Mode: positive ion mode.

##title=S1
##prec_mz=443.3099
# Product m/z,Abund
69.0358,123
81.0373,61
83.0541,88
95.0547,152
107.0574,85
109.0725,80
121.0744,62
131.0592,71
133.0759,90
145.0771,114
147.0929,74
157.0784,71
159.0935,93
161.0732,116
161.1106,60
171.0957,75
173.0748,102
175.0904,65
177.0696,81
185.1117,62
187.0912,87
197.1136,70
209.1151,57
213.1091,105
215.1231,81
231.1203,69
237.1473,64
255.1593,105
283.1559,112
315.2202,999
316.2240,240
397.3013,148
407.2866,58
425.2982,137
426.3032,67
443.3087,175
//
Losses from the precursor: H2O to 425.2982. By mass alone: 133.0759 C8H9N2+. No confident formula. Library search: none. Eluted at 5.6 min.

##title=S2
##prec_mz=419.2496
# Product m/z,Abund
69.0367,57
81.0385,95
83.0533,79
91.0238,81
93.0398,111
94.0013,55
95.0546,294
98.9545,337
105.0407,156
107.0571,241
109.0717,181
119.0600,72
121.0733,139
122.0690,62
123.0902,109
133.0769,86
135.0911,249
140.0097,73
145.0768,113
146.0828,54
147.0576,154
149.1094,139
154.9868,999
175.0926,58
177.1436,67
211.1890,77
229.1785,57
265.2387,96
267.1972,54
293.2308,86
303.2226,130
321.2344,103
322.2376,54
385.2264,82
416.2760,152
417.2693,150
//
By mass alone: 135.0911 C8H11N2+, 119.0600 C7H7N2+. No confident formula. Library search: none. Eluted at 5.4 min.

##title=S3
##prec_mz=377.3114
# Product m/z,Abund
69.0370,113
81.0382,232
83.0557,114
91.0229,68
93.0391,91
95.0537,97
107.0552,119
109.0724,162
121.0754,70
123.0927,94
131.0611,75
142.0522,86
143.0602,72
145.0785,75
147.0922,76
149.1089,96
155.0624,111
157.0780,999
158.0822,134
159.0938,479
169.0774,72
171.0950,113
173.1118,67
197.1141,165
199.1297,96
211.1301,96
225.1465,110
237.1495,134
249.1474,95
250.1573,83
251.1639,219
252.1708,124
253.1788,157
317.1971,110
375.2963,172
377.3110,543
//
By mass alone: 143.0602 C9H7N2+, 121.0754 C7H9N2+. No confident formula. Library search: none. Eluted at 5.2 min.

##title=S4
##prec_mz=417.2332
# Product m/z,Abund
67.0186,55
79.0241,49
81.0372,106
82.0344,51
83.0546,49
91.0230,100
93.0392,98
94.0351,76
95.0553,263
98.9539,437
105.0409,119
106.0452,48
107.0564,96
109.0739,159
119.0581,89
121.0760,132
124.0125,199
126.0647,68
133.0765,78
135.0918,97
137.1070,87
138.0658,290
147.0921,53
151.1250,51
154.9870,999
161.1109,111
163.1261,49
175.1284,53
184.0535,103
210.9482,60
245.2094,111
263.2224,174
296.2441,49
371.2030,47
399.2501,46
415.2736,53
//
By mass alone: 147.0921 C9H11N2+, 138.0658 C6H8N3O+, 137.1070 C8H13N2+, 135.0918 C8H11N2+, 133.0765 C8H9N2+, 121.0760 C7H9N2+, 67.0186 C4H3O+. No confident formula. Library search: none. Eluted at 5.1 min.

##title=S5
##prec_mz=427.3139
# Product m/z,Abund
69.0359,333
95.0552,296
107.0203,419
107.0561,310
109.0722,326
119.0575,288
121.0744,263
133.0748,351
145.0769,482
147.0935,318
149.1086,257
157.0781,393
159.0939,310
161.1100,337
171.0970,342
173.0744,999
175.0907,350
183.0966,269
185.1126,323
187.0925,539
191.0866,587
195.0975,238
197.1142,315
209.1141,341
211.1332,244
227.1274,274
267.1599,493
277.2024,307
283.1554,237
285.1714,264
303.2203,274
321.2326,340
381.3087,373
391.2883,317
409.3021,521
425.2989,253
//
Losses from the precursor: H2O to 409.3021, CH2O2 to 381.3087. No confident formula. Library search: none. Eluted at 5.6 min.

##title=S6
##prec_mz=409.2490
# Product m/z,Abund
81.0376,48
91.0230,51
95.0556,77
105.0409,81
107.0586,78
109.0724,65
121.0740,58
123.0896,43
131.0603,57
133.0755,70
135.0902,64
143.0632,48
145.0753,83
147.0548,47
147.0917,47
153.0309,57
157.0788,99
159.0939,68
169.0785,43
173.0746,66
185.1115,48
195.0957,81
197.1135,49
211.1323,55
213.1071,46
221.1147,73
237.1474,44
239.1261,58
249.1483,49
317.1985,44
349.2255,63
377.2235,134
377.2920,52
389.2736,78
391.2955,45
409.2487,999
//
Ion formula probably C25H33N2O3+. Eluted at 5.6 min.

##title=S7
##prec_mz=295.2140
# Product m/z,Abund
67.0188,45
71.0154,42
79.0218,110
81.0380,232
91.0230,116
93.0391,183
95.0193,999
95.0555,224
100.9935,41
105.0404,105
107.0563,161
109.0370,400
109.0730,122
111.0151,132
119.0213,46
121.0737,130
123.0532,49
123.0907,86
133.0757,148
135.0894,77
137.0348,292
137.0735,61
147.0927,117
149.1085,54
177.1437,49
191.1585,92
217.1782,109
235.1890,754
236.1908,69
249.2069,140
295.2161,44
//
Losses from the precursor: CH2O2 to 249.2069. By mass alone: 133.0757 C8H9N2+. No confident formula. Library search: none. Eluted at 5.6 min.

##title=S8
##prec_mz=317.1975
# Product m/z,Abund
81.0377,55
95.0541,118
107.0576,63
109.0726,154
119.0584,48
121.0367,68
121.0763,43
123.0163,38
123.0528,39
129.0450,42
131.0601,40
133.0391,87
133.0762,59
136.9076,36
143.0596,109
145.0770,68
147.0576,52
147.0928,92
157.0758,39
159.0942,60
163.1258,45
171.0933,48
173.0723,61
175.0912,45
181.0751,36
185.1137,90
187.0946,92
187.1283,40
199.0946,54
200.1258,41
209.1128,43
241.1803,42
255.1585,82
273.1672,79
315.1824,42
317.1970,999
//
By mass alone: 157.0758 C10H9N2+, 143.0596 C9H7N2+, 133.0762 C8H9N2+, 131.0601 C8H7N2+, 129.0450 C8H5N2+, 121.0763 C7H9N2+. No confident formula. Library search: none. Eluted at 5.2 min.

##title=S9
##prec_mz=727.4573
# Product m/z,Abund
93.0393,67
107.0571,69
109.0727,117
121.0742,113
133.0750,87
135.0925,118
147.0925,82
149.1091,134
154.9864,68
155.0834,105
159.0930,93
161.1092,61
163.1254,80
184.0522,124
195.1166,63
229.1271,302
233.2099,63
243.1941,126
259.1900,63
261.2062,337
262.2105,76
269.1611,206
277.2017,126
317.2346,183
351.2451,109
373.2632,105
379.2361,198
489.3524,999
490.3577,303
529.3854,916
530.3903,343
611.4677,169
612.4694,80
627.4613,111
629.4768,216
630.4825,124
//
Losses from the precursor: H3PO4 to 629.4768. No confident formula. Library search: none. Eluted at 5.7 min.

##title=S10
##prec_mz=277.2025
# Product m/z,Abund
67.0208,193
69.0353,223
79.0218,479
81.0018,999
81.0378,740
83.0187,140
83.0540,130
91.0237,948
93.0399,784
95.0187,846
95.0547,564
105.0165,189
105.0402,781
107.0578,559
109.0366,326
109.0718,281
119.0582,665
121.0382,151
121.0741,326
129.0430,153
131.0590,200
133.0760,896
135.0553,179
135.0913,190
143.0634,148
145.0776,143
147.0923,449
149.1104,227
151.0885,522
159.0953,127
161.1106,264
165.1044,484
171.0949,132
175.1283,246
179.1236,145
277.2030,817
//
By mass alone: 135.0913 C8H11N2+, 133.0760 C8H9N2+. No confident formula. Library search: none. Eluted at 5.2 min.

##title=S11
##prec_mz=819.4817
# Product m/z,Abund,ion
184.0531,120,
277.2003,126,C14H29O5+
317.1988,113,
321.1315,115,
349.2235,92,C17H33O7+
351.2432,52,
361.2226,41,
389.2556,64,
419.2733,47,C32H35+
421.2265,999,
422.2289,170,
483.2993,65,
489.3531,71,
491.3731,65,C25H58NaO3P2+
497.2851,374,
498.2845,53,
505.3505,91,
519.1993,69,C16H41O14P2+
520.2050,59,
523.2990,70,C23H49NaO9P+
525.3145,60,C23H51NaO9P+
527.3187,59,
611.4641,47,C32H68O8P+
613.4825,41,
627.4620,54,
816.4587,86,
817.4766,49,
//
Ion formula probably C36H78NaO14P2+. This scan alone may not settle the call. Eluted at 5.2 min.
Structure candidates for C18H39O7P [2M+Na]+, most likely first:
  Tri(butoxyethyl)phosphate, CCCCOCCOP(=O)(OCCOCCCC)OCCOCCCC (30%)
  none of these (70%)

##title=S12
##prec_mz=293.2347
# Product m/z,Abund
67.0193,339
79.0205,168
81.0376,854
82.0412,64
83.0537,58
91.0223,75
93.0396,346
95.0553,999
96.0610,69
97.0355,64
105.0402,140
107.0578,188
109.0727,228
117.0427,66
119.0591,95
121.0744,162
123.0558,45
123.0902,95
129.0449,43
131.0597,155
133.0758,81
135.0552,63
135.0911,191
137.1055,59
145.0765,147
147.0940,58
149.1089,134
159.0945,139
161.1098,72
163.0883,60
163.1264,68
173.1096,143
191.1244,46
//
By mass alone: 135.0911 C8H11N2+, 133.0758 C8H9N2+. No confident formula. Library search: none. Eluted at 5.7 min.

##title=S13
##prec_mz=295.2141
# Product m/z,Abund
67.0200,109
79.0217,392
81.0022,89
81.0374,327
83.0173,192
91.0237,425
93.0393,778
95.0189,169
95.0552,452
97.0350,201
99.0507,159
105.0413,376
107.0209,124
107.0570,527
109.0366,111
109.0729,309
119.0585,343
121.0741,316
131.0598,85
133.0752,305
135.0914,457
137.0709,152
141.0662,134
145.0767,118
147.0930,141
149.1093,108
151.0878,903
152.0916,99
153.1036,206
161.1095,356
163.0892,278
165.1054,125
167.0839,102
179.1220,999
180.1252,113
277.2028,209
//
Losses from the precursor: H2O to 277.2028. By mass alone: 137.0709 C7H9N2O+, 135.0914 C8H11N2+, 133.0752 C8H9N2+, 131.0598 C8H7N2+. No confident formula. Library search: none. Eluted at 5.2 min.

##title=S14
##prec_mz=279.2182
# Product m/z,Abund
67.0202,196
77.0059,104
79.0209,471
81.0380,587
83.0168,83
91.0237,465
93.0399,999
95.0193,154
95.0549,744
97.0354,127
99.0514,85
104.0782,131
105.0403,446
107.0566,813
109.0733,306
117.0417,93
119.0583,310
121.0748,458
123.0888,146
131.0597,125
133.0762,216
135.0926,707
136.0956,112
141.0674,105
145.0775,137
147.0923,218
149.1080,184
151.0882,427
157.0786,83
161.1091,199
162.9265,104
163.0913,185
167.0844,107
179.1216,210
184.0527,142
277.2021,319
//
By mass alone: 133.0762 C8H9N2+. No confident formula. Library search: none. Eluted at 5.1 min.

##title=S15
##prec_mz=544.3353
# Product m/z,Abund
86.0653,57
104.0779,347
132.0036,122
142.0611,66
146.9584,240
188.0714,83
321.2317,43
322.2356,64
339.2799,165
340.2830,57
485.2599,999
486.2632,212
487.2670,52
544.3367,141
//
Losses from the precursor: C3H9N to 485.2599. By mass alone: 142.0611 C5H8N3O2+. No confident formula. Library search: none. Eluted at 5.1 min.

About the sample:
Organism: Amanita pantherinoides
Instrument: impact HD
Extract: methanol
Setting: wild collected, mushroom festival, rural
Material: mushroom fruiting body tissue
Project: Mount Pisgah Mushrooms 2019 Samples
Accession: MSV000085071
